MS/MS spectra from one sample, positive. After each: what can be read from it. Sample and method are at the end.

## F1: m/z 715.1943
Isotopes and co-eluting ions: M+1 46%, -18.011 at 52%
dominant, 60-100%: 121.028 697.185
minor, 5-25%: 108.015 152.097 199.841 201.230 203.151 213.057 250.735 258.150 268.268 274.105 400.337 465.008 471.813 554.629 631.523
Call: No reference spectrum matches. Tentative formulas, best first: C31H37F2N2O13S+ (57% of fragment height). If right, neutral C31H36F2N2O13S, [M+H]+. Under C31H37F2N2O13S+: fragments: 697.185 C31H35F2N2O12S+, 465.008 C19H10FO13+, 258.150 C10H22F2NO4+, 213.057 C10H13O3S+. Elutes at 835 s. CE 25.

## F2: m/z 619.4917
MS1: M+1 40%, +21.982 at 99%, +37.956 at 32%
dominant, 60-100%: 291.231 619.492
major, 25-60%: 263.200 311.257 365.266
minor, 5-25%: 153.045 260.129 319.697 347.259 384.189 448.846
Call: Best ion formula, uncertain: C38H67O6+. Elutes at 1135 s. CE 25.
Assigned peaks: 619.492 C38H67O6+ (precursor); 365.266 C22H37O4+; 311.257 C19H35O3+; 291.231 C19H31O2+; 263.200 C17H27O2+

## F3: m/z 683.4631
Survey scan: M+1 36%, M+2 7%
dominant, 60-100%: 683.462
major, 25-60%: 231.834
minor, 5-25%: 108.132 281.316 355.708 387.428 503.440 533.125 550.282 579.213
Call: Best ion formula, uncertain: C40H68KO6+. Another ion of the same compound would help confirm this. Much of the strong signal is not assigned to this ion. Elutes at 1156 s. CE 25.

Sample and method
Species: Hevea pauciflora
MS platform: Thermo LTQ XL
Study design: Latex lipidomes of six Hevea species and varieties were compared to find lipid differences that may underlie latex properties. H. brasiliensis was compared with related Hevea species, using three biological replicates per sample.
This injection: method: positive mode, reversed phase C18; material: latex; sample source: Latex; chromatography: Reversed phase; CERI L-column3 C18 Metal-Free column (100 x 2mm, 2µm); species: H. pauciflora
Study: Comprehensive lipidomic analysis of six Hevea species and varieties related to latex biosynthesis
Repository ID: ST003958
